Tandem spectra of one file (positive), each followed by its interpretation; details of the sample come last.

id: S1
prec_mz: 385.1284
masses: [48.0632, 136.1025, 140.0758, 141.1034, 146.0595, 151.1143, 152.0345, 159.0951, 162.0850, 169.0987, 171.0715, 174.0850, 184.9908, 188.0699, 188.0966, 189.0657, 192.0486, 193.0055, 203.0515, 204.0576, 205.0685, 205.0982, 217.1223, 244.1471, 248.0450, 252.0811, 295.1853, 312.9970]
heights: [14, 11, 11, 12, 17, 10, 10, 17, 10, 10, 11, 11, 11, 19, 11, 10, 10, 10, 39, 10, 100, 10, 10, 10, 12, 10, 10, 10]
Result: Unassigned. Eluted at 104 s.

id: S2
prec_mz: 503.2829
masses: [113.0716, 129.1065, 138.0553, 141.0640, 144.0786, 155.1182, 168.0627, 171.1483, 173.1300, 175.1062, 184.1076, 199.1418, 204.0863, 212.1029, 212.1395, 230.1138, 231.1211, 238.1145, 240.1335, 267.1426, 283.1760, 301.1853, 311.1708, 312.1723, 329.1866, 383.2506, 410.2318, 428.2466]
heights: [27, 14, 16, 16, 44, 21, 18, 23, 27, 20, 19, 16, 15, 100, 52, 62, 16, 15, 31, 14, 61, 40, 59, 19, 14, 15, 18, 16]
assignment: ["C5H9N2O+", null, "C7H8NO2+", null, null, "C8H15N2O+", "C3H10N3O5+", null, null, null, "C8H14N3O2+", null, "C8H14NO5+", "C9H14N3O3+", "C10H18N3O2+", "C9H16N3O4+", "C7H15N6O3+", "C6H16N5O5+", null, "C7H19N6O5+", null, null, null, null, "C19H25N2O3+", "C15H35N4O7+", null, null]
Result: Tentative composition C21H39N6O8+. This spectrum alone may not be enough to confirm it. Estimated probability 0.58. Eluted at 157 s.

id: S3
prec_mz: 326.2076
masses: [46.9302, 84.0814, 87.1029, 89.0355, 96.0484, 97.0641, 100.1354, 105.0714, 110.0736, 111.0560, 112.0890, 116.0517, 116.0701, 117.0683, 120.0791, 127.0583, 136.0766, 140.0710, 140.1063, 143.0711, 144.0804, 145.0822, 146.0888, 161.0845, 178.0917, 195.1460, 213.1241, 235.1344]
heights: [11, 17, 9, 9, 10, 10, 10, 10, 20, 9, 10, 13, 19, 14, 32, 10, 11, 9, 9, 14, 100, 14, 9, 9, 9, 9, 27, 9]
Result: Tentative formulas, best first: C16H28N3O4+ (66% of fragment height). By mass alone: 144.0804 C10H10N+, 143.0711 C7H11O3+, 140.0710 C7H10NO2+, 136.0766 C8H10NO+, 116.0701 C5H10NO2+, 111.0560 C5H7N2O+, 84.0814 C5H10N+. Eluted at 152 s.

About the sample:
Organism listed for the study: Homo sapiens
Instrument: maXis
Material: fermented food
Food sample: FF5
Dataset: CF Sputum vs. Food
Accession: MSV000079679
